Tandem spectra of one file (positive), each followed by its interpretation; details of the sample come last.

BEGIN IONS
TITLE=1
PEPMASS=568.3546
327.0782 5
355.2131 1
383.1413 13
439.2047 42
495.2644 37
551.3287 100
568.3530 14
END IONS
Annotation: Likely formula C34H47O4P ([M+NH4]+, ion C34H51NO4P+). Retention 341 s.
Possible structures for C34H47O4P [M+NH4]+ (probability): bis(2,4-ditert-butylphenyl) phenyl phosphate, CC(C)(C)c1ccc(OP(=O)(Oc2ccccc2)Oc2ccc(C(C)(C)C)cc2C(C)(C)C)c(C(C)(C)C)c1: 0.22 | CC(C)(C)c1ccc(OP(=O)(Oc2ccc(C(C)(C)C)cc2)Oc2ccc(C(C)(C)C)cc2C(C)(C)C)cc1 (in silico): 0.12 | something else: 0.66
Peak assignments: 327.0782 C18H16O4P+ | 383.1413 C22H24O4P+ (loss of C12H27N) | 439.2047 C26H32O4P+ (loss of C8H19N) | 495.2644 C30H40O4P+ (loss of C4H11N) | 551.3287 C34H48O4P+ (loss of NH3) | 568.3530 C34H51NO4P+ (precursor)

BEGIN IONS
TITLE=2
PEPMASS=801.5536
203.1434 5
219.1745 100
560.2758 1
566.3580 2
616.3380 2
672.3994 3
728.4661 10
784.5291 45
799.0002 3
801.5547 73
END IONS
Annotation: Tentatively Irganox 3114, CC(C)(C)c1cc(Cn2c(=O)n(Cc3cc(C(C)(C)C)c(O)c(C(C)(C)C)c3)c(=O)n(Cc3cc(C(C)(C)C)c(O)c(C(C)(C)C)c3)c2=O)cc(C(C)(C)C)c1O (C48H69N3O6, [M+NH4]+). Class: Benzene and substituted derivatives. Retention 343 s.
Possible structures for C48H69N3O6 [M+NH4]+ (probability): Irganox 3114, CC(C)(C)c1cc(Cn2c(=O)n(Cc3cc(C(C)(C)C)c(O)c(C(C)(C)C)c3)c(=O)n(Cc3cc(C(C)(C)C)c(O)c(C(C)(C)C)c3)c2=O)cc(C(C)(C)C)c1O: 0.66 | something else: 0.34
Peak assignments: 203.1434 C14H19O+ | 219.1745 C15H23O+ | 728.4661 C44H62N3O6+ (loss of C4H11N) | 784.5291 C48H70N3O6+ (loss of NH3) | 801.5547 C48H73N4O6+ (precursor)

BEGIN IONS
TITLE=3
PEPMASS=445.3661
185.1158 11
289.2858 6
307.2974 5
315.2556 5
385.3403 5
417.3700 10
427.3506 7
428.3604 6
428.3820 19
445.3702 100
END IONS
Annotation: Losses from the precursor: CO to 417.3700. No confident formula. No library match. Retention 349 s.

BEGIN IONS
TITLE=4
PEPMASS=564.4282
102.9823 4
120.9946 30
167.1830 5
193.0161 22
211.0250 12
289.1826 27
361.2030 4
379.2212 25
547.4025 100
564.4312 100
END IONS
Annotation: [M+NH4]+ of C30H58O6S; a weak lead is Propanoic acid, 3,3'-sulfonylbis-, didodecyl ester, CCCCCCCCCCCCOC(=O)CCS(=O)(=O)CCC(=O)OCCCCCCCCCCCC or something close to it. Retention 354 s.
Possible structures for C30H58O6S [M+NH4]+ (probability): Propanoic acid, 3,3'-sulfonylbis-, didodecyl ester, CCCCCCCCCCCCOC(=O)CCS(=O)(=O)CCC(=O)OCCCCCCCCCCCC: 0.61 | something else: 0.39
Peak assignments: 120.9946 C3H5O3S+ | 193.0161 C6H9O5S+ | 289.1826 C15H29O3S+ | 547.4025 C30H59O6S+ (loss of NH3) | 564.4312 C30H62NO6S+ (precursor)

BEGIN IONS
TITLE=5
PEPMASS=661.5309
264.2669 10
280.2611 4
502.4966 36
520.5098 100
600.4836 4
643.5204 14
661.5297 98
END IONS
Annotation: Likely the lipid PE-Cer 34:1;O2 (C36H73N2O6P, [M+H]+). Retention 362 s.
Peak assignments: 264.2669 C18H34N+ | 502.4966 C34H64NO+ (loss of C2H10NO5P) | 520.5098 C34H66NO2+ (loss of C2H8NO4P) | 643.5204 C36H72N2O5P+ (loss of H2O) | 661.5297 C36H74N2O6P+ (precursor)

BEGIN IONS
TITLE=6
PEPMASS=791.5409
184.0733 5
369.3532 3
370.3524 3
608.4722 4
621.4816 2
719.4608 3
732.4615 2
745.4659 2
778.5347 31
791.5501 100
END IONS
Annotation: Ion formula probably C43H78NNaO8P+. Retention 365 s.

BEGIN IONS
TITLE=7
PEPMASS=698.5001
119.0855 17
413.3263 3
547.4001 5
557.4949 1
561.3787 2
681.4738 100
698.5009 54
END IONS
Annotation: Ion formula probably C42H68NO7+. Retention 371 s.
Possible structures for C42H64O7 [M+NH4]+ (probability): CCCCCCCCCCCCCCCCCC(=O)OCC(O)C1OC(c2ccc(C)c(C)c2)OC2COC(c3ccc(C)c(C)c3)OC21: 0.14 | something else: 0.86
Peak assignments: 119.0855 C9H11+ | 547.4001 C33H55O6+ (loss of C9H13NO) | 681.4738 C42H65O7+ (loss of NH3) | 698.5009 C42H68NO7+ (precursor)

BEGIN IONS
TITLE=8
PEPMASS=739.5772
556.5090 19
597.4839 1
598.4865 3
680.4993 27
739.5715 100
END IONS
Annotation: Likely formula C40H81N2O6P ([M+Na]+, ion C40H81N2NaO6P+). Retention 378 s.
Peak assignments: 680.4993 C37H72NNaO6P+ (loss of C3H9N) | 739.5715 C40H81N2NaO6P+ (precursor)

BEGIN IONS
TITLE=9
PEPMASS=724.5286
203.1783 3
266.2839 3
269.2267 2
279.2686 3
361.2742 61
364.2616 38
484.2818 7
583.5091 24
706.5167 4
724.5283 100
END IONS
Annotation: Tentatively the lipid PE O-36:5 (C41H74NO7P, [M+H]+). Retention 402 s.
Peak assignments: 203.1783 C15H23+ | 266.2839 C18H36N+ | 279.2686 C19H35O+ | 361.2742 C23H37O3+ | 484.2818 C25H43NO6P+ | 583.5091 C39H67O3+ (loss of C2H8NO4P) | 706.5167 C41H73NO6P+ (loss of H2O) | 724.5283 C41H75NO7P+ (precursor)

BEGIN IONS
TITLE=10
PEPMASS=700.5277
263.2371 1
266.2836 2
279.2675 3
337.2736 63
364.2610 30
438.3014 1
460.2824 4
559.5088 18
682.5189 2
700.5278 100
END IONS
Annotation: Tentatively the lipid PE O-34:3 (C39H74NO7P, [M+H]+). Retention 407 s.
Peak assignments: 279.2675 C19H35O+ | 337.2736 C21H37O3+ | 460.2824 C23H43NO6P+ | 559.5088 C37H67O3+ (loss of C2H8NO4P) | 700.5278 C39H75NO7P+ (precursor)

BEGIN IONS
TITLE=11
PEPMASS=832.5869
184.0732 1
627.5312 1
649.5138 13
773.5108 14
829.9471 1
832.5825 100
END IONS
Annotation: Likely formula C46H84NO8P ([M+Na]+, ion C46H84NNaO8P+). Retention 419 s.
Peak assignments: 773.5108 C43H75NaO8P+ (loss of C3H9N) | 832.5825 C46H84NNaO8P+ (precursor)

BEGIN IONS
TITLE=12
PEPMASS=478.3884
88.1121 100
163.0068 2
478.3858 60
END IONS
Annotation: Ion formula probably C29H52NO4+. A better scan would help confirm this. Retention 427 s.
Peak assignments: 88.1121 C5H14N+ | 478.3858 C29H52NO4+ (precursor)

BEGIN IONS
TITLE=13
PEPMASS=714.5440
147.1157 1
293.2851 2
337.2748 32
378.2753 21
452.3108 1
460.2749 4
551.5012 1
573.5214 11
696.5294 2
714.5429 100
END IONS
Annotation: Ion formula probably C40H77NO7P+. Retention 427 s.
Peak assignments: 293.2851 C20H37O+ | 337.2748 C21H37O3+ | 378.2753 C19H41NO4P+ | 452.3108 C22H47NO6P+ | 573.5214 C38H69O3+ (loss of C2H8NO4P) | 696.5294 C40H75NO6P+ (loss of H2O) | 714.5429 C40H77NO7P+ (precursor)

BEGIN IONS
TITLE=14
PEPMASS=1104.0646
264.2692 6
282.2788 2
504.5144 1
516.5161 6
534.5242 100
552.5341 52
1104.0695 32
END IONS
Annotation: Ion formula probably C70H139N2O6+. Some main peaks are unassigned, so the spectrum may be mixed. Retention 434 s.

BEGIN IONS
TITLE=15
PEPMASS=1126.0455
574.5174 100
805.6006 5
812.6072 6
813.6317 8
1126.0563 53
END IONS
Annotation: Ion formula probably C70H138N2NaO6+. Another ion of the same compound would help confirm this. Some main peaks are unassigned, so the spectrum may be mixed. Retention 434 s.

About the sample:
Species: Homo sapiens
Study design: Serum from people with fatty liver disease (NAFLD/NASH) was collected at baseline and after 1 and 12 months of subcutaneous leptin treatment. The study asks how the serum metabolome changes during leptin administration.
Treatment: subcutaneous leptin
Method: positive mode QTOF
Clinical group: fatty liver disease (NAFLD)
Material: serum
Time: baseline
Dataset: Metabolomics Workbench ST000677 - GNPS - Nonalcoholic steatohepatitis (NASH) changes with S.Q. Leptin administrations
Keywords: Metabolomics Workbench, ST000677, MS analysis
